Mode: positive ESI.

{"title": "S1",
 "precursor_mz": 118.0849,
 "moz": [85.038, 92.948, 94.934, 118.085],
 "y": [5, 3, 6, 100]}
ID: Tentative composition C5H12NO2+. Retention time: 10.6 min.

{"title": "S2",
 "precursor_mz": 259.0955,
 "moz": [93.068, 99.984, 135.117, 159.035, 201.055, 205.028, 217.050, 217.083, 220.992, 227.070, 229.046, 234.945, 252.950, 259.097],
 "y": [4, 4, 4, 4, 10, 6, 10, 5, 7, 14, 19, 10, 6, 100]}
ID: Main product ions: 229.046 C13H9O4+, 227.070 C14H11O3+. Tentative composition C15H15O4+. Retention time: 10.1 min.

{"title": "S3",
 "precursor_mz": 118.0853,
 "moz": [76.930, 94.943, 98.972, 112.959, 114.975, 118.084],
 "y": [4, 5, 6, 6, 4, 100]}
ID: Tentative composition C5H12NO2+. Retention time: 11.0 min.

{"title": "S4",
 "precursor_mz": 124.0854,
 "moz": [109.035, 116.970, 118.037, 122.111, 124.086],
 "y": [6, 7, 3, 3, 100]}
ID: Ion formula C6H10N3+; adduct and structure open. This scan alone may not settle the call. Retention time: 10.4 min.

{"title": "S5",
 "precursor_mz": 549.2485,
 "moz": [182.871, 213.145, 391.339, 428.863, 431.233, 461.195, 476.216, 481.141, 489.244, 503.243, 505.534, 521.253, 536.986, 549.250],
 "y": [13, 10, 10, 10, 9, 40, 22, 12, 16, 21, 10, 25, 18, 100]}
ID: Ranked ion formulas (unconfirmed): C33H33N4O4+ 0.12. Mass differences fit CO to 521.253, CH2O2 to 503.243. Retention time: 10.1 min.

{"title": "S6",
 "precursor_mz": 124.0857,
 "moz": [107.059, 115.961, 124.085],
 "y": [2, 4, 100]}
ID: Ion C6H10N3+, likely [M+H]+ of C6H9N3; structure open. Retention time: 10.9 min.

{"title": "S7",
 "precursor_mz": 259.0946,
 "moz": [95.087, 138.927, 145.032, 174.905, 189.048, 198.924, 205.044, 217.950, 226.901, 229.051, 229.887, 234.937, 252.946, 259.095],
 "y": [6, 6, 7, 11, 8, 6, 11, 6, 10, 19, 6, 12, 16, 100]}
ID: Ion formula C15H15O4+; adduct and structure open. This scan alone may not settle the call. Retention time: 10.8 min.

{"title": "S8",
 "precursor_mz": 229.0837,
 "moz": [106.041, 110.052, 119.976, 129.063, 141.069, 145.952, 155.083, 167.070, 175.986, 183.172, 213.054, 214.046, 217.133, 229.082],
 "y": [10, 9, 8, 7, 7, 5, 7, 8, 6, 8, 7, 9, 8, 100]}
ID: Ion formula C14H13O3+; adduct and structure open. This scan alone may not settle the call. Retention time: 10.9 min.

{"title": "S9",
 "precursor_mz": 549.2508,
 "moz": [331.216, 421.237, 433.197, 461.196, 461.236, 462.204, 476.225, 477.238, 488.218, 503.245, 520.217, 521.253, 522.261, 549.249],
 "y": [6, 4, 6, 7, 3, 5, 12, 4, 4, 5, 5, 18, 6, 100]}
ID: Mass differences fit CO to 521.253, CH2O2 to 503.245. Retention time: 10.1 min.

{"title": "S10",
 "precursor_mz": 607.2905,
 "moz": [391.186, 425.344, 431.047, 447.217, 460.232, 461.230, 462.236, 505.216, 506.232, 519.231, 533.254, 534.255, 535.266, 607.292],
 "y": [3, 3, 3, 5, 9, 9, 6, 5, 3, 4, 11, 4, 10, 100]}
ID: Ion C36H39N4O5+, likely [M+H]+ of C36H38N4O5; structure open. This scan alone may not settle the call. (p = 0.74). Retention time: 10.2 min.

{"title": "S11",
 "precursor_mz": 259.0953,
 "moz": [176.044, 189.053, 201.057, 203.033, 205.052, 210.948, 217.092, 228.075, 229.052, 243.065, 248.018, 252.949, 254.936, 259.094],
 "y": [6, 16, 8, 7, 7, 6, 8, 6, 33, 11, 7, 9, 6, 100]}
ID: Fragments: 243.065 C14H11O4+, 189.053 C11H9O3+. Tentative composition C15H15O4+. Retention time: 10.2 min.

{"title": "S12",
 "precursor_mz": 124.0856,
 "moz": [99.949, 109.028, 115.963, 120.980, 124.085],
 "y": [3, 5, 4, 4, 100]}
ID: Ion formula C6H10N3+; adduct and structure open. This scan alone may not settle the call. Retention time: 9.8 min.

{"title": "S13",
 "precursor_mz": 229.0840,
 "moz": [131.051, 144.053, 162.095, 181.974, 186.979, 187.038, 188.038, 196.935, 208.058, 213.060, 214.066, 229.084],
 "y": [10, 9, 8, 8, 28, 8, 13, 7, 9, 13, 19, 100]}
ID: Tentative composition C14H13O3+. This scan alone may not settle the call. Retention time: 10.3 min.

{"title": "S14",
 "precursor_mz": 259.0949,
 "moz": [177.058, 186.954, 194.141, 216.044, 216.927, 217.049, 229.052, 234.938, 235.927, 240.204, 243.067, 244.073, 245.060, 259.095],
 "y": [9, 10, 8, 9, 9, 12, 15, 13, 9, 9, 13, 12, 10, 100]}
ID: Tentative composition C15H15O4+. Retention time: 10.3 min.

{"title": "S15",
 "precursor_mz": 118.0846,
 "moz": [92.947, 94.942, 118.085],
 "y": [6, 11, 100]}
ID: Tentative composition C5H12NO2+. This scan alone may not settle the call. Retention time: 10.9 min.

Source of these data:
Species: Citrus sinensis
Acquired on: maXis 4G
Preparation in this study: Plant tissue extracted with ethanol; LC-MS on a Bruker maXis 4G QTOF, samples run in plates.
Run details: genotype: rootstock: Swingle; hlb disease rating: 5; strain: Valencia; material: Budwood
Data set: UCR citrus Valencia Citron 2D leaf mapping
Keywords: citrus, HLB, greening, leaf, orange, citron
